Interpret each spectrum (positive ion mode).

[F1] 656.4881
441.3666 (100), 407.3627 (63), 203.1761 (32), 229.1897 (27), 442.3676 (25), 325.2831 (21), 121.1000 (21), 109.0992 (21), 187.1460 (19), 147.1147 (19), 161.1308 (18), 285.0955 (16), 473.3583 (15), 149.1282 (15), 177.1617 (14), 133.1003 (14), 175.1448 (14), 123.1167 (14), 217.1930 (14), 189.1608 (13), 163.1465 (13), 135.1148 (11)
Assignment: Ion formula probably C40H66NO6+. This scan alone may not settle the call. Elutes at 16.6 min.
Assigned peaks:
  109.0992 C8H13+
  123.1167 C9H15+
  135.1148 C10H15+
  147.1147 C11H15+
  163.1465 C12H19+
  187.1460 C14H19+
  407.3627 C30H47+
  441.3666 C30H49O2+
  473.3583 C30H49O4+ loss of C10H17NO2

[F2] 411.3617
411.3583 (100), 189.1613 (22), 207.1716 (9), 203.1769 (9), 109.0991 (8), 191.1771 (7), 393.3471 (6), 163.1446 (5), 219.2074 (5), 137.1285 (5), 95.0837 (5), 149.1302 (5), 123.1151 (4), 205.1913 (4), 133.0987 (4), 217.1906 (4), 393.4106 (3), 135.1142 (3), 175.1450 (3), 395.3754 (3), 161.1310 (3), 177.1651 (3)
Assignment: C29H47O+; most likely C29H46O as [M+H]+. No structure assigned. Class: Prenol lipids. Elutes at 16.6 min.
Assigned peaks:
  95.0837 C7H11+
  109.0991 C8H13+
  123.1151 C9H15+
  207.1716 C14H23O+
  393.3471 C29H45+ loss of H2O
  411.3583 C29H47O+ (precursor)

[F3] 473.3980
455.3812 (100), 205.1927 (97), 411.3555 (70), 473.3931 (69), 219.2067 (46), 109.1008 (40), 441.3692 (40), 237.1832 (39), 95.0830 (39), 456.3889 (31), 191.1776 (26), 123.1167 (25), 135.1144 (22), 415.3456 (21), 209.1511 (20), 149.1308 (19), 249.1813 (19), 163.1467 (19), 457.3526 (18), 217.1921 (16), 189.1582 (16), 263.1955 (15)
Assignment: The ion is C31H53O3+. Some main peaks are unassigned, so the spectrum may be mixed. Elutes at 16.7 min.

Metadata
Organism: Euphorbia platyclada
MS platform: Maxis II q-TOF
Preparation in this study: Plant extracts analysed on a Maxis II q-TOF with MS2 acquisition; solvent blanks and pooled QC injections interspersed.
Study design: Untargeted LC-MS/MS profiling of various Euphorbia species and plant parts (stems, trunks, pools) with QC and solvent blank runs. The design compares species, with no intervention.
Title: Various plant parts
MassIVE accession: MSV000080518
